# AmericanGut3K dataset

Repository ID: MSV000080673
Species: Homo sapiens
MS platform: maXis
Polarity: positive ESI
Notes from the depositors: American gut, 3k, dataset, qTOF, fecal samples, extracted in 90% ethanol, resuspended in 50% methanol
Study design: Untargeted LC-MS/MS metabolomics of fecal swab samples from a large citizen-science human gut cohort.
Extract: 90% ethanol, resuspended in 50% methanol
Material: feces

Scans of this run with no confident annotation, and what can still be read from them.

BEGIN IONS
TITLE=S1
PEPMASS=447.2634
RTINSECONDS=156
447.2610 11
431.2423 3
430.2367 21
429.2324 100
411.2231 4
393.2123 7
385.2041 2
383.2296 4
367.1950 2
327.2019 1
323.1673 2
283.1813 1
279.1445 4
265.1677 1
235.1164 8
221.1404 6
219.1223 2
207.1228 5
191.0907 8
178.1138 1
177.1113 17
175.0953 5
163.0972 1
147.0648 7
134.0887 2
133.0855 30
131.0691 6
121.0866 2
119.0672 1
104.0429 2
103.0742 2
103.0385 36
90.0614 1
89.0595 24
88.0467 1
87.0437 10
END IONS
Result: Fragments with one fitting formula: 147.0648 C6H11O4+, 133.0855 C6H13O3+, 103.0385 C4H7O3+, 89.0595 C4H9O2+, 87.0437 C4H7O2+. Commonly read as 133.0855 (polyethylene glycol unit), 89.0595 (polyethylene glycol unit), though other structures fit.

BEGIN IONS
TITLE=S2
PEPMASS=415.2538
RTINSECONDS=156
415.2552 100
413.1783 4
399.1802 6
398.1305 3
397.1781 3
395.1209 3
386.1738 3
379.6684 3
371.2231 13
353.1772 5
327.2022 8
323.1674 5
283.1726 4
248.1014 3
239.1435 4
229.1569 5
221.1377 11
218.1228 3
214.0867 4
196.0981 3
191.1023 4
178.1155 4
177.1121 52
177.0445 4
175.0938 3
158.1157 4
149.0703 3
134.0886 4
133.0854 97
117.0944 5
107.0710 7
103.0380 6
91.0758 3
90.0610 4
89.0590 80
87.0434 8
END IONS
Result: [M+H]+ of C18H38O10, probably Nonaethylene glycol, OCCOCCOCCOCCOCCOCCOCCOCCOCCO. Likely class: Organooxygen compounds.
Possible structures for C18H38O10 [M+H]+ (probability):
  Nonaethylene glycol, OCCOCCOCCOCCOCCOCCOCCOCCOCCO 83%
  other 17%
Peaks:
  87.0434: C4H7O2+
  89.0590: C4H9O2+ (*CCOCCO)
  103.0380: C4H7O3+
  107.0710: C4H11O3+ (*OCCOCCO)
  133.0854: C6H13O3+ (*CCOCCOCCO)
  177.1121: C8H17O4+ (*CCOCCOCCOCCO)
  221.1377: C10H21O5+ (*CCOCCOCCOCCOCCO)
  415.2552: C18H39O10+ (precursor)

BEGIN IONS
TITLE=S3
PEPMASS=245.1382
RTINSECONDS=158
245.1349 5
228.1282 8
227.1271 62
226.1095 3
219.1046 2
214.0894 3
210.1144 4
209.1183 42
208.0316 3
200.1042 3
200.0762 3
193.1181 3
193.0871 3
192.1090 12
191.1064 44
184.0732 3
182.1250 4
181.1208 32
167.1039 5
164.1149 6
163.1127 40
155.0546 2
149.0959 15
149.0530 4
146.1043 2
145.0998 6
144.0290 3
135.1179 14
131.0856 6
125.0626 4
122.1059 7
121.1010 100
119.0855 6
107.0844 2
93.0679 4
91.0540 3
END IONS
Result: Ion formula probably C12H21O5+. A better scan would help confirm this.
Peaks:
  119.0855: C9H11+
  121.1010: C9H13+
  131.0856: C10H11+
  149.0959: C10H13O+
  191.1064: C12H15O2+
  227.1271: C12H19O4+
  245.1349: C12H21O5+ (precursor)

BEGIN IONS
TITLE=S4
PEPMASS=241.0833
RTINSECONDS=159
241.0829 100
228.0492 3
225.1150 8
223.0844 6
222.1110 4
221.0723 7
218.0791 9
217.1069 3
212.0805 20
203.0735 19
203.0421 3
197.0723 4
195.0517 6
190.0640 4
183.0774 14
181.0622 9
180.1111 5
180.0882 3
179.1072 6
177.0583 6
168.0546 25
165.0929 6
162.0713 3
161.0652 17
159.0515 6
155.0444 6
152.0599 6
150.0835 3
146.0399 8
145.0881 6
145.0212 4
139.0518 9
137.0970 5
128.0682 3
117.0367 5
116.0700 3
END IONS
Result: Precursor loses C2H4O2 to 181.0622. Fragments with one fitting formula: 168.0546 C10H6N3+, 116.0700 C5H10NO2+.

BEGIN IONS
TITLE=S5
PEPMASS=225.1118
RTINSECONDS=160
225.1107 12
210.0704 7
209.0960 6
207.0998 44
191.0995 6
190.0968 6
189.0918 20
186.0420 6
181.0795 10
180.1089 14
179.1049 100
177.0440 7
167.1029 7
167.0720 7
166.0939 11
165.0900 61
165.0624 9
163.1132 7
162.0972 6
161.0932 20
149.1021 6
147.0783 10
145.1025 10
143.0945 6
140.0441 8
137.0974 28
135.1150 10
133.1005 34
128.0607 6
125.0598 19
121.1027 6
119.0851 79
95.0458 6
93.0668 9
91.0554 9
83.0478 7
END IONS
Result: Composition C12H17O4+; not identified further. A better scan would help confirm this.

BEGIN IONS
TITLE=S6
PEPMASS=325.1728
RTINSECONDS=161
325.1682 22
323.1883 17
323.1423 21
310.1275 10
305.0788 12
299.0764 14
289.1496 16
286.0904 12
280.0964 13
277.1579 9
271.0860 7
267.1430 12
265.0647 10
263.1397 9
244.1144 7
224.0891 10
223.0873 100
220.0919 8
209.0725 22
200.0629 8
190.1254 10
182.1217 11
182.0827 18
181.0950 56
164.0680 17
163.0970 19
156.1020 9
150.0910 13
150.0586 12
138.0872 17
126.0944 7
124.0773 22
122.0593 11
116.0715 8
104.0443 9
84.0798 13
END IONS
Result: Ion formula probably C14H26N2NaO5+. Another ion of the same compound would help confirm this.

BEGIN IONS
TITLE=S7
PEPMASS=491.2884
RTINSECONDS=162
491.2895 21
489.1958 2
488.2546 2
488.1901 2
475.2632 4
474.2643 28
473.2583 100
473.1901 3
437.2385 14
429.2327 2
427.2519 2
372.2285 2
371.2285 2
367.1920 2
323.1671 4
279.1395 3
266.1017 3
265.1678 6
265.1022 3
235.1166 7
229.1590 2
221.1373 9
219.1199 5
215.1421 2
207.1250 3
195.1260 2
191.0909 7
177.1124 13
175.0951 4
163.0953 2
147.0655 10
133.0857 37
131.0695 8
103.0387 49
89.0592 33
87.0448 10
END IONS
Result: Fragments with one fitting formula: 133.0857 C6H13O3+, 103.0387 C4H7O3+, 89.0592 C4H9O2+. Commonly read as 133.0857 (polyethylene glycol unit), 89.0592 (polyethylene glycol unit), though other structures fit.

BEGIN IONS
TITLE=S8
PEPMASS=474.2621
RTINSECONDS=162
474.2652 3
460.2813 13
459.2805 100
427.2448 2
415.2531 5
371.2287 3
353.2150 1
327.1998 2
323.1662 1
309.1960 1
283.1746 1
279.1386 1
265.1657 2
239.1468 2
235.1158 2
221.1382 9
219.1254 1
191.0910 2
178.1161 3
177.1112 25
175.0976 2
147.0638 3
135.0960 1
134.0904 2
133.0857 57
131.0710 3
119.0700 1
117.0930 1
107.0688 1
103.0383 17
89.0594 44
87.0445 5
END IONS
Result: Fragments with one fitting formula: 133.0857 C6H13O3+, 103.0383 C4H7O3+, 89.0594 C4H9O2+, 87.0445 C4H7O2+. Commonly read as 133.0857 (polyethylene glycol unit), 89.0594 (polyethylene glycol unit), though other structures fit.

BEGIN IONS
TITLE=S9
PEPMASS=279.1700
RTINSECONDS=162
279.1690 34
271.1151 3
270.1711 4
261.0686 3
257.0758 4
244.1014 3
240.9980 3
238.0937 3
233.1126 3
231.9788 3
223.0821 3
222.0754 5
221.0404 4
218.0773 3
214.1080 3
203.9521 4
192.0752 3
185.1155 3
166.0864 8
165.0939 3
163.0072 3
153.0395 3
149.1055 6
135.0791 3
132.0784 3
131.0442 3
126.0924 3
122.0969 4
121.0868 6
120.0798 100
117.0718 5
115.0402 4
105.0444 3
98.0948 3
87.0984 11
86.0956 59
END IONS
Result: [M+H]+ of C15H22N2O3; a weak lead is H-Ile-Phe, CCC(C)C(N)C(=O)NC(Cc1ccccc1)C(=O)O or something close to it. Likely class: Carboxylic acids and derivatives.
Possible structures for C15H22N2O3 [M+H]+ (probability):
  H-Leu-Phe-OH, CC(C)CC(N)C(=O)NC(Cc1ccccc1)C(=O)O 23%
  H-Ile-Phe, CCC(C)C(N)C(=O)NC(Cc1ccccc1)C(=O)O 13%
  other 64%
Peaks:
  86.0956: C5H12N+
  120.0798: C8H10N+
  122.0969: C8H12N+
  166.0864: C9H12NO2+
  279.1690: C15H23N2O3+ (precursor)

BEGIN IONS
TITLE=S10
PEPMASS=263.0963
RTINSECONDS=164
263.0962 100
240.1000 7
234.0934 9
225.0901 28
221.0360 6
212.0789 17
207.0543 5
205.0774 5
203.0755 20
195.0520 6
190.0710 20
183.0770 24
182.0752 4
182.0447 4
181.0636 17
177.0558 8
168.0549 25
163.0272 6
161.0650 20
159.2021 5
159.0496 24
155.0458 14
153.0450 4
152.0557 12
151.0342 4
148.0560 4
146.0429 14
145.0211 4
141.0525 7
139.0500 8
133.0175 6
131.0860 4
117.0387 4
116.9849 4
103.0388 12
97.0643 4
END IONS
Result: Precursor loses C2H4O2 to 203.0755, C6H10O4 to 117.0387. Fragments with one fitting formula: 103.0388 C4H7O3+, 97.0643 C6H9O+.

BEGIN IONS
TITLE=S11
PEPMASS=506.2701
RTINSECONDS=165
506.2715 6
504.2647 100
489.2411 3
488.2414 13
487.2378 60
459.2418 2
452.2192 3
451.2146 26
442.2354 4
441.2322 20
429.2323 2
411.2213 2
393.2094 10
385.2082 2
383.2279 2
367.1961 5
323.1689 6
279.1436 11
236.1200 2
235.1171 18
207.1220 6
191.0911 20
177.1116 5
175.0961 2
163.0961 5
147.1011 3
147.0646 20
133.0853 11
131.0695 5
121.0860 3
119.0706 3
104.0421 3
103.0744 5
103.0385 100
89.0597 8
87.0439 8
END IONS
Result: Fragments with one fitting formula: 103.0385 C4H7O3+, 89.0597 C4H9O2+, 87.0439 C4H7O2+.

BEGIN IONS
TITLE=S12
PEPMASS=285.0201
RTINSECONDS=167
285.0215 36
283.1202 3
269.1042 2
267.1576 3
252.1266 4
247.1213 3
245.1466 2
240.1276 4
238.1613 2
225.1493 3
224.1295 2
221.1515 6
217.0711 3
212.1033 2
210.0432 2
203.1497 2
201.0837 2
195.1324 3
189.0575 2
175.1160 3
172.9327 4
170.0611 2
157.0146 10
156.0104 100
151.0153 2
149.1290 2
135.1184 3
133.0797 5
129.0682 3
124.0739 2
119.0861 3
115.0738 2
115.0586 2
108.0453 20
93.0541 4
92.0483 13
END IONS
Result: Likely Sulfachloropyridazine, Nc1ccc(S(=O)(=O)Nc2ccc(Cl)nn2)cc1 or a close isomer (C10H9ClN4O2S, [M+H]+). A better scan would help confirm this.
Possible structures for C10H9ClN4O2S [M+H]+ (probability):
  Sulfaclozine, Nc1ccc(S(=O)(=O)Nc2cncc(Cl)n2)cc1 30%
  Sulfachloropyridazine, Nc1ccc(S(=O)(=O)Nc2ccc(Cl)nn2)cc1 23%
  sulfachlorpyrazine, Nc1ccc(S(=O)(=O)Nc2cnc(Cl)cn2)cc1 3%
  other 44%
Peaks:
  156.0104: C6H6NO2S+
  285.0215: C10H10ClN4O2S+ (precursor)

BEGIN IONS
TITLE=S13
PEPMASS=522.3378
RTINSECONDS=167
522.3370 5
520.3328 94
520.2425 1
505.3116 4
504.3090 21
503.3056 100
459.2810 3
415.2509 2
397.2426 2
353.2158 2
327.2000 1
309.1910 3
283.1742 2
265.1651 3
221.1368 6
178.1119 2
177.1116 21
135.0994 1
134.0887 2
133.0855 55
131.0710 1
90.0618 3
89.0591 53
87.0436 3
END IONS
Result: Fragments with one fitting formula: 133.0855 C6H13O3+, 89.0591 C4H9O2+. Commonly read as 133.0855 (polyethylene glycol unit), 89.0591 (polyethylene glycol unit), though other structures fit.

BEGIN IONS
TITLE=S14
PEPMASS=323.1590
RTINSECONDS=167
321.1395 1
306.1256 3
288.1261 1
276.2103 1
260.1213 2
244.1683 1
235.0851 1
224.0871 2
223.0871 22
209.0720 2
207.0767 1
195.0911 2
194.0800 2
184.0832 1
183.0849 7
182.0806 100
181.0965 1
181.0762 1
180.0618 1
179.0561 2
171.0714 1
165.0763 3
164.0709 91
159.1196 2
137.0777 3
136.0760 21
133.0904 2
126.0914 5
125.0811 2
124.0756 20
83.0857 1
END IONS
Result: Ion formula probably C16H23N2O5+.
Peaks:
  124.0756: C7H10NO+
  126.0914: C7H12NO+
  136.0760: C8H10NO+
  164.0709: C9H10NO2+
  182.0806: C9H12NO3+
  223.0871: C14H11N2O+

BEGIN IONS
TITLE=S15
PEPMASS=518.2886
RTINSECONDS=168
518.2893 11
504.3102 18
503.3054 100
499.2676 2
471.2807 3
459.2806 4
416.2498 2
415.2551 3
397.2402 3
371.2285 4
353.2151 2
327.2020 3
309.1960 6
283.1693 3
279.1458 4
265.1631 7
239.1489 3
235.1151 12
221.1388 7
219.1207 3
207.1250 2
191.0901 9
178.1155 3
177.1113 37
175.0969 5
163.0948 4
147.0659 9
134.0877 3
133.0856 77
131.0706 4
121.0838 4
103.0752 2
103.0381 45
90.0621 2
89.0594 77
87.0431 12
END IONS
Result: Fragments with one fitting formula: 147.0659 C7H7N4+, 133.0856 C6H13O3+, 103.0381 C4H7O3+, 89.0594 C4H9O2+. Commonly read as 133.0856 (polyethylene glycol unit), 89.0594 (polyethylene glycol unit), though other structures fit.

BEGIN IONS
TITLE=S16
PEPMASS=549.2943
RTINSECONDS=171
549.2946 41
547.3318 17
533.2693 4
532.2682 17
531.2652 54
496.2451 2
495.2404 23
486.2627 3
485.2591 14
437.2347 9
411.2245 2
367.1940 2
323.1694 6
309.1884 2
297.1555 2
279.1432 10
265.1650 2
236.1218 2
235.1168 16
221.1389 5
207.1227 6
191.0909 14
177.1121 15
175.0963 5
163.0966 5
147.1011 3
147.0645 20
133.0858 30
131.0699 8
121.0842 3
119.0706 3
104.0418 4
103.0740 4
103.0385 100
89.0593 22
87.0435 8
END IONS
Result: Fragments with one fitting formula: 133.0858 C6H13O3+, 131.0699 C6H11O3+, 103.0385 C4H7O3+, 89.0593 C4H9O2+, 87.0435 C4H7O2+. Commonly read as 133.0858 (polyethylene glycol unit), 89.0593 (polyethylene glycol unit), though other structures fit.
